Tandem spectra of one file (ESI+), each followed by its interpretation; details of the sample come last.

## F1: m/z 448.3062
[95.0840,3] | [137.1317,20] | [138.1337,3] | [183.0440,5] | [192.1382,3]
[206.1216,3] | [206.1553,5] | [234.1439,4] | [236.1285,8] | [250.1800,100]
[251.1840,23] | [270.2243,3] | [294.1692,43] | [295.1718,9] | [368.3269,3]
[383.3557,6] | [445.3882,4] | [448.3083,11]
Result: Candidate ion formulas, none certain: C26H42NO5+ (51% of fragment height). Under C26H42NO5+: peaks explained: 294.1692 C16H24NO4+, 250.1800 C15H24NO2+, 236.1285 C13H18NO3+, 183.0440 C12H7O2+, 137.1317 C10H17+. It comes off at 8.6 min.

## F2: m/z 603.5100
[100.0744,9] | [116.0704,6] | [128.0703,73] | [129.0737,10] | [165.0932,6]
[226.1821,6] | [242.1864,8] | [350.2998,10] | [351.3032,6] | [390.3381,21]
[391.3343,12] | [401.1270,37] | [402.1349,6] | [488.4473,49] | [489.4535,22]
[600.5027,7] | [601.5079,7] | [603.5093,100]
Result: Low-mass fragments fit 128.0703 C6H10NO2+, 116.0704 C5H10NO2+. It comes off at 8.7 min.

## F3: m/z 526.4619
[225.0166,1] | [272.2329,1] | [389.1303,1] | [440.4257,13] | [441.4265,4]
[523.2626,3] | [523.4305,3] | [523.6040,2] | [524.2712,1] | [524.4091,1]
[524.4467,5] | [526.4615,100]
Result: Candidate ion formulas, none certain: C35H60NO2+ (33% of fragment height). If right, neutral C35H59NO2, [M+H]+. It comes off at 8.7 min.

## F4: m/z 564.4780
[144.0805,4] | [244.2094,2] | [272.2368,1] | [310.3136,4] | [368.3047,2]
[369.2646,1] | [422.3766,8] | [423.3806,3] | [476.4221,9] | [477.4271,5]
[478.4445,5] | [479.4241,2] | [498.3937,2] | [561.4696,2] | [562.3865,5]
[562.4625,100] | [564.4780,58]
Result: Candidate ion formulas, none certain: C38H62NO2+ (49% of fragment height). If right, neutral C38H61NO2, [M+H]+. It comes off at 8.9 min.

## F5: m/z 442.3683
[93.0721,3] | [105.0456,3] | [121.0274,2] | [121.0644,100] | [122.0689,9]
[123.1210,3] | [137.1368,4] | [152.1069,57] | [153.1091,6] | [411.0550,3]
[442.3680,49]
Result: Candidate ion formulas, none certain: C29H48NO2+ (52% of fragment height). If right, neutral C29H47NO2, [M+H]+. Under C29H48NO2+: assigned ions: 152.1069 C9H14NO+, 121.0644 C8H9O+. It comes off at 9.3 min.

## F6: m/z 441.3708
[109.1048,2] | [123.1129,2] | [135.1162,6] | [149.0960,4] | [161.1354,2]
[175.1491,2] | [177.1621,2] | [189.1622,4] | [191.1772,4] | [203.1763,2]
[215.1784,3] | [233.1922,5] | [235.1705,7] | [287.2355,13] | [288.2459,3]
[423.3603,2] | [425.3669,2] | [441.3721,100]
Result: Neutral losses: H2O to 423.3603. Low-mass fragments fit 149.0960 C10H13O+, 135.1162 C10H15+. It comes off at 9.4 min.

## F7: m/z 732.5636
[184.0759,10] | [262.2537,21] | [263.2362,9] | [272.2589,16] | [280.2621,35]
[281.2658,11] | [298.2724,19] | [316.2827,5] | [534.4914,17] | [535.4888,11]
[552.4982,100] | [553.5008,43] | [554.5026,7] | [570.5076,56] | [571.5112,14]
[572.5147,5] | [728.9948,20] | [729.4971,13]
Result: C40H78NO10+; most likely C40H77NO10 as [M+H]+. No structure assigned. It comes off at 9.6 min.

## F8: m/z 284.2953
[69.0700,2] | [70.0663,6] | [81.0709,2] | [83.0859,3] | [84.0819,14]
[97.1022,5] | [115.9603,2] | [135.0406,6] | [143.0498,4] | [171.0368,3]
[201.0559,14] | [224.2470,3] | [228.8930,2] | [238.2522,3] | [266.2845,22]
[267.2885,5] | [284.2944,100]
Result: Ion formula C18H38NO+; adduct and structure open. This scan alone may not settle the call. It comes off at 9.8 min.

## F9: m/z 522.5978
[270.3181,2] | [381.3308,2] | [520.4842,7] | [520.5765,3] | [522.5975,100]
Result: Best ion formula, uncertain: C36H76N+. It comes off at 9.9 min.

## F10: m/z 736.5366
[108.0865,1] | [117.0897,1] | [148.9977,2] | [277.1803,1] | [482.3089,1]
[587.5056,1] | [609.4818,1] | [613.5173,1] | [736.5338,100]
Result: Ion formula C40H75NNaO9+; adduct and structure open. Another ion of the same compound would help confirm this. It comes off at 9.9 min.

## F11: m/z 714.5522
[233.2264,4] | [245.2268,4] | [250.2533,12] [C17H32N+] | [251.2566,2] | [262.2530,100] [C18H32N+]
[263.2562,22] | [272.2583,5] [C16H34NO2+] | [280.2638,14] [C18H34NO+] | [281.2679,3] | [504.4778,6] [C33H62NO2+]
[505.4796,2] | [516.4775,20] [C34H62NO2+] | [517.4807,9] | [518.4915,5] [C34H64NO2+] | [534.4880,15] [C34H64NO3+]
[535.4910,7] | [696.5414,6] [C40H74NO8+] | [697.5441,3]
Result: A weak lead: HexCer 34:2;O3, C40H75NO9, [M+H]+. It comes off at 9.9 min.

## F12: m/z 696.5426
[135.1173,8] [C10H15+] | [148.9970,18] | [250.2524,9] [C17H32N+] | [262.2533,100] [C18H32N+] | [263.2583,19]
[280.2622,9] [C18H34NO+] | [516.4791,21] | [517.4811,8] | [519.4969,5] | [549.4865,10] [C35H65O4+]
[571.4718,10] [C37H63O4+] | [572.4773,5] | [573.4875,15] [C37H65O4+] | [574.4941,7] | [575.5014,26] [C37H67O4+]
[599.5075,9] | [601.5197,6] [C39H69O4+] | [696.5361,7] [C40H74NO8+ (precursor)]
Result: A weak lead: HexCer 34:3;O2, C40H73NO8, [M+H]+. It comes off at 10.0 min.

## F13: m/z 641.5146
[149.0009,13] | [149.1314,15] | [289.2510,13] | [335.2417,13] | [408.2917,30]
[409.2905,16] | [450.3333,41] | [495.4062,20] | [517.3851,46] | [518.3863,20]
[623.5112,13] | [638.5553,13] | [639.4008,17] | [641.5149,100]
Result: Ion formula C41H69O5+; adduct and structure open. This scan alone may not settle the call. It comes off at 10.0 min.

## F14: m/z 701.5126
[95.0852,7] [C7H11+] | [109.1006,7] [C8H13+] | [121.1010,7] [C9H13+] | [123.1176,6] [C9H15+] | [135.1165,7] [C10H15+]
[148.9958,12] | [183.0419,13] [C5H12O5P+] | [237.2235,7] | [265.2511,7] | [313.2739,7] [C19H37O3+]
[573.4862,17] [C37H65O4+] | [574.4882,7] | [575.5035,100] [C37H67O4+] | [576.5081,48] | [577.5102,7]
[601.5192,13] [C39H69O4+] | [602.5199,7] | [698.4802,9]
Result: Tentatively 1-palmitoyl-2-linoleoyl-glycero-3-phosphoethanol, CCCCCC=CCC=CCCCCCCCC(=O)OC(COC(=O)CCCCCCCCCCCCCCC)COP(=O)(O)OCC or a related isomer (C39H73O8P, [M+H]+). Likely class: Glycerophospholipids. It comes off at 10.1 min.
Structure candidates for C39H73O8P [M+H]+, most likely first: 1-palmitoyl-2-linoleoyl-glycero-3-phosphoethanol, CCCCCC=CCC=CCCCCCCCC(=O)OC(COC(=O)CCCCCCCCCCCCCCC)COP(=O)(O)OCC: 53% | CCCCCC=CCC=CCCCCCCCC(=O)OCC(COP(=O)(O)OCC)OC(=O)CCCCCCCCCCCCCCC: 13% | CCCCCC=CCC=CCCCCCCCC(=O)OC(COC(=O)C(C)CCCCCCCCCCCCC)COP(=O)(O)OCC: 3% | not listed: 31%

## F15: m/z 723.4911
[123.1162,7] [C9H15+] | [148.9973,100] [C2H7NaO4P+] | [167.0096,7] | [265.2500,10] [C16H34NaO+] | [337.2759,6]
[441.2425,9] | [575.5033,23] [C37H67O4+] | [576.5059,19] | [595.4701,12] | [597.4850,54]
[598.4877,23] | [599.5013,48] [C37H68NaO4+] | [600.5106,18] | [601.5184,32] | [602.5188,8]
[623.5039,6] | [721.4796,22] | [723.4919,69] [C39H73NaO8P+ (precursor)]
Result: Tentatively CCCCCC=CCC=CCCCCCCCC(=O)OCC(COP(=O)(O)OCC)OC(=O)CCCCCCCCCCCCCCC or a related isomer (C39H73O8P, [M+Na]+). Likely class: Glycerophospholipids. Another ion of the same compound would help confirm this. It comes off at 10.1 min.

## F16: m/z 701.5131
[95.0844,5] [C7H11+] | [123.1167,8] [C9H15+] | [148.9973,6] | [183.0431,10] [C12H7O2+] | [237.2204,5] [C16H29O+]
[262.2528,27] | [263.2541,6] | [265.2512,8] | [339.2883,7] [C21H39O3+] | [518.4938,6]
[572.4756,6] | [573.4825,16] | [574.4896,7] | [575.5024,100] [C37H67O4+] | [576.5062,49]
[577.5131,9] | [601.5192,9] [C39H69O4+] | [698.4781,7]
Result: Tentatively 1-palmitoyl-2-linoleoyl-glycero-3-phosphoethanol, CCCCCC=CCC=CCCCCCCCC(=O)OC(COC(=O)CCCCCCCCCCCCCCC)COP(=O)(O)OCC or a related isomer (C39H73O8P, [M+H]+). Likely class: Glycerophospholipids. It comes off at 10.1 min.
Structure candidates for C39H73O8P [M+H]+, most likely first: 1-palmitoyl-2-linoleoyl-glycero-3-phosphoethanol, CCCCCC=CCC=CCCCCCCCC(=O)OC(COC(=O)CCCCCCCCCCCCCCC)COP(=O)(O)OCC: 54% | CCCCCC=CCC=CCCCCCCCC(=O)OCC(COP(=O)(O)OCC)OC(=O)CCCCCCCCCCCCCCC: 13% | CCCCCCCC=CCCCCCCCC(=O)OCC(COP(=O)(O)OCC)OC(=O)CCCCCCCC=CCCCCCCC: 4% | CCCCC=CCCCCCCCC(=O)OCC(COP(=O)(O)OCC)OC(=O)CCCCCCCCCC=CCCCCCCCC: 4% | CCCC=CCCCCCCCC(=O)OCC(COP(=O)(O)OCC)OC(=O)CCCCCCCCCC=CCCCCCCCCC: 3% | not listed: 22%

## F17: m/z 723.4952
[148.9977,100] [C2H7NaO4P+] | [276.2691,30] | [441.2376,9] [C21H39NaO6P+] | [530.4934,9] | [575.5080,30]
[576.5060,17] | [597.4830,64] | [598.4883,23] | [599.5023,41] [C37H68NaO4+] | [600.5022,15]
[601.5192,27] | [602.5225,8] | [623.4965,8] | [720.4639,11] | [720.5415,16]
[721.4756,17] | [721.5448,9] | [723.4927,80] [C39H73NaO8P+ (precursor)]
Result: Tentatively CCCCCC=CCC=CCCCCCCCC(=O)OCC(COP(=O)(O)OCC)OC(=O)CCCCCCCCCCCCCCC or a related isomer (C39H73O8P, [M+Na]+). Likely class: Glycerophospholipids. It comes off at 10.1 min.
Structure candidates for C39H73O8P [M+Na]+, most likely first: 1-palmitoyl-2-linoleoyl-glycero-3-phosphoethanol, CCCCCC=CCC=CCCCCCCCC(=O)OC(COC(=O)CCCCCCCCCCCCCCC)COP(=O)(O)OCC: 29% | CCCCCC=CCC=CCCCCCCCC(=O)OCC(COP(=O)(O)OCC)OC(=O)CCCCCCCCCCCCCCC: 12% | CCCCCC=CCC=CCCCCCCCC(=O)OC(COC(=O)C(C)CCCCCCCCCCCCC)COP(=O)(O)OCC: 7% | CCCCCC=CCC=CCCCCCCCCCC(=O)OC(COC(=O)CCCCCCCCCCCCC)COP(=O)(O)OCC: 4% | not listed: 48%

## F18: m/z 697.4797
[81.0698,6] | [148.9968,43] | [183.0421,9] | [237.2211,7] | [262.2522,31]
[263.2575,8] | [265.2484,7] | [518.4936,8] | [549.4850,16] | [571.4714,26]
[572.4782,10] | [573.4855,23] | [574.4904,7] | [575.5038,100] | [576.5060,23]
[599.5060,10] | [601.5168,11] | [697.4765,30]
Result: C37H71NaO8P+; most likely C37H71O8P as [M+Na]+. No structure assigned. It comes off at 10.1 min.

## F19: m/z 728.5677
[109.1022,9] | [148.9975,16] | [183.0431,8] [C12H7O2+] | [264.2696,13] | [265.2581,9]
[276.2689,55] [C19H34N+] | [277.2694,10] | [294.2831,10] | [339.2950,17] | [530.4922,12] [C35H64NO2+]
[548.5013,14] [C35H66NO3+] | [587.5058,16] | [599.5016,44] [C39H67O4+] | [600.5087,27] [C39H68O4+•] | [601.5174,100] [C39H69O4+]
[602.5252,34] [C39H70O4+•] | [622.0259,14] | [725.5035,18]
Result: Best ion formula, uncertain: C41H78NO9+. It comes off at 10.1 min.

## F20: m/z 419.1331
[361.0909,12] [C18H17O8+] | [371.0771,6] | [389.0862,100] [C19H17O9+] | [390.0911,15] | [404.1104,20] [C20H20O9+•]
[405.1136,6] | [419.1368,36] [C21H23O9+ (precursor)]
Result: Tentatively 7-Hydroxy-3,3',4',5,6,8-hexamethoxyflavone, COc1ccc(-c2oc3c(OC)c(O)c(OC)c(OC)c3c(=O)c2OC)cc1OC or a related isomer (C21H22O9, [M+H]+). It comes off at 10.2 min.
Structure candidates for C21H22O9 [M+H]+, most likely first: COc1ccc(-c2oc3c(OC)c(OC)c(OC)c(O)c3c(=O)c2OC)cc1OC: 30% | Natsudaidain, COc1ccc(-c2oc3c(OC)c(OC)c(OC)c(OC)c3c(=O)c2O)cc1OC: 7% | 7-Hydroxy-3,3',4',5,6,8-hexamethoxyflavone, COc1ccc(-c2oc3c(OC)c(O)c(OC)c(OC)c3c(=O)c2OC)cc1OC: 5% | Gardenin A, COc1cc(-c2cc(=O)c3c(O)c(OC)c(OC)c(OC)c3o2)cc(OC)c1OC: 3% | not listed: 55%

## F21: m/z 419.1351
[343.0877,5] | [346.0719,8] | [361.0904,21] [C18H17O8+] | [371.0815,8] | [389.0874,100] [C19H17O9+]
[390.0917,26] | [391.0870,7] | [404.1111,17] [C20H20O9+•] | [405.1117,7] | [419.1332,28] [C21H23O9+ (precursor)]
Result: Tentatively 7-Hydroxy-3,3',4',5,6,8-hexamethoxyflavone, COc1ccc(-c2oc3c(OC)c(O)c(OC)c(OC)c3c(=O)c2OC)cc1OC or a related isomer (C21H22O9, [M+H]+). Likely class: Flavonoids. It comes off at 10.3 min.
Structure candidates for C21H22O9 [M+H]+, most likely first: COc1ccc(-c2oc3c(OC)c(OC)c(OC)c(O)c3c(=O)c2OC)cc1OC: 30% | Natsudaidain, COc1ccc(-c2oc3c(OC)c(OC)c(OC)c(OC)c3c(=O)c2O)cc1OC: 7% | 7-Hydroxy-3,3',4',5,6,8-hexamethoxyflavone, COc1ccc(-c2oc3c(OC)c(O)c(OC)c(OC)c3c(=O)c2OC)cc1OC: 5% | Gardenin A, COc1cc(-c2cc(=O)c3c(O)c(OC)c(OC)c(OC)c3o2)cc(OC)c1OC: 3% | not listed: 55%

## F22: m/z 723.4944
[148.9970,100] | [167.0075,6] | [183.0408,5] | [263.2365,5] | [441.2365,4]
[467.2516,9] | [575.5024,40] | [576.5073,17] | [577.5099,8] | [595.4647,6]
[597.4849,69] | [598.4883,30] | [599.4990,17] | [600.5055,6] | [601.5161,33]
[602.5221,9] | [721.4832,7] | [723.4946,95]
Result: Ion formula C41H72O8P+; adduct and structure open. This scan alone may not settle the call. It comes off at 10.3 min.

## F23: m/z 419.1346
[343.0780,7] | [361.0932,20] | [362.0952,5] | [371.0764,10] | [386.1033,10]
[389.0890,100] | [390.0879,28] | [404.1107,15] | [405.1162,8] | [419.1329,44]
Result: Candidate ion formulas, none certain: C22H19N4O5+ (57% of fragment height). It comes off at 10.5 min.

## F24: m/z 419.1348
[343.0814,8] [C18H15O7+] | [346.0669,7] | [361.0886,19] | [371.0771,13] | [387.1017,4]
[389.0857,100] [C19H17O9+] | [390.0912,27] | [404.1072,18] | [405.1147,5] | [419.1333,43] [C21H23O9+ (precursor)]
Result: Tentatively 7-Hydroxy-3,3',4',5,6,8-hexamethoxyflavone, COc1ccc(-c2oc3c(OC)c(O)c(OC)c(OC)c3c(=O)c2OC)cc1OC or a related isomer (C21H22O9, [M+H]+). Likely class: Flavonoids. It comes off at 10.5 min.
Structure candidates for C21H22O9 [M+H]+, most likely first: COc1ccc(-c2oc3c(OC)c(OC)c(OC)c(O)c3c(=O)c2OC)cc1OC: 30% | Natsudaidain, COc1ccc(-c2oc3c(OC)c(OC)c(OC)c(OC)c3c(=O)c2O)cc1OC: 7% | 7-Hydroxy-3,3',4',5,6,8-hexamethoxyflavone, COc1ccc(-c2oc3c(OC)c(O)c(OC)c(OC)c3c(=O)c2OC)cc1OC: 5% | Gardenin A, COc1cc(-c2cc(=O)c3c(O)c(OC)c(OC)c(OC)c3o2)cc(OC)c1OC: 3% | not listed: 55%

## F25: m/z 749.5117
[148.9971,100] [C2H7NaO4P+] | [167.0091,9] | [184.0721,5] | [467.2512,8] [C23H41NaO6P+] | [469.2719,8] [C25H42O6P+]
[575.5037,24] [C37H67O4+] | [576.5096,11] | [601.5188,27] [C39H69O4+] | [602.5197,18] | [603.5317,11] [C37H72NaO4+]
[621.4916,7] | [622.4970,5] | [623.5005,54] | [624.5037,30] | [625.5071,6]
[746.4778,21] | [747.4894,15] | [749.5095,85] [C41H75NaO8P+ (precursor)]
Result: C41H75NaO8P+; most likely C41H75O8P as [M+Na]+. No structure assigned. It comes off at 10.5 min.
Structure candidates for C41H75O8P [M+Na]+, most likely first: CCCCCC=CCC=CCCCCCCCC(=O)OC(COC(=O)CCCCCCCC=CCCCCCCCC)COP(=O)(O)OCC: 30% | CCCCCC=CCC=CCC=CCCCCCCC(=O)OC(COC(=O)CCCCCCCCCCCCCCC)COP(=O)(O)OCC: 9% | not listed: 61%

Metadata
Source given for the study: food metagenome
Acquired on: maXis
Sample metadata: material: polluted grapefruit outer skin, washed, unexposed to air; method: dilution 1x; extract: ethanol
Title: GFOP - Food - Plate16 fruit/veg
